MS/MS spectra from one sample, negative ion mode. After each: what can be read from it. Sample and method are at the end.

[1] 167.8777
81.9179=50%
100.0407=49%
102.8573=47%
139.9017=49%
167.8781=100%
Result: Likely inorganic or metal-containing ion. Estimated probability 0.65. Elutes at 686 s. Energy setting: 77.

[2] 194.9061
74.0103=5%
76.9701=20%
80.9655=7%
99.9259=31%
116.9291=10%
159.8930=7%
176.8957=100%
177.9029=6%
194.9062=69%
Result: Likely inorganic or metal-containing ion. Estimated probability 0.80. Elutes at 686 s. Energy setting: 77.

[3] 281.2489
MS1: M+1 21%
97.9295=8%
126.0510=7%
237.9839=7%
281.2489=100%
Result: The ion is C18H33O2-. Elutes at 686 s. Energy setting: 77.

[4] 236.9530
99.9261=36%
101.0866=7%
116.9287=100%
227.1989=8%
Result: Likely inorganic or metal-containing ion. Estimated probability 0.65. Elutes at 687 s. Energy setting: 77.

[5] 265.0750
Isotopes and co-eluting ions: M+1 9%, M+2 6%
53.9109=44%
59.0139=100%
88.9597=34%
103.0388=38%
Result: Tentative composition C10H17O6S-. This scan alone may not settle the call. Elutes at 687 s. Energy setting: 77.

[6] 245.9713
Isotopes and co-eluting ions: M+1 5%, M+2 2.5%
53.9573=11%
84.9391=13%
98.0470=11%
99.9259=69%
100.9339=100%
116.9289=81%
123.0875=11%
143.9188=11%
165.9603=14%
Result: Likely inorganic or metal-containing ion. Estimated probability 0.80. Elutes at 687 s. Energy setting: 77.

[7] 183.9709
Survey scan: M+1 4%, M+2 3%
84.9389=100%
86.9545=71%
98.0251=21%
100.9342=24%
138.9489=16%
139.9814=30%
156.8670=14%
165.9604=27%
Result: Likely inorganic or metal-containing ion. Estimated probability 0.80. Elutes at 687 s. Energy setting: 77.

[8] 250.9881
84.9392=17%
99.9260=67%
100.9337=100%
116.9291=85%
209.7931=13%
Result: Likely inorganic or metal-containing ion. Estimated probability 0.80. Elutes at 688 s. Energy setting: 77.

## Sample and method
Organism: Escherichia coli
MS platform: Thermo Orbitrap Exploris 240
Preparation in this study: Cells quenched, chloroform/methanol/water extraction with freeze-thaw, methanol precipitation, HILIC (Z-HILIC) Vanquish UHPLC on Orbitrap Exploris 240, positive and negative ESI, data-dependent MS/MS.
Strain: clinical isolate
Dose: 4x MIC
Material: bacterial cell pellet
Time: 4 h
Dataset: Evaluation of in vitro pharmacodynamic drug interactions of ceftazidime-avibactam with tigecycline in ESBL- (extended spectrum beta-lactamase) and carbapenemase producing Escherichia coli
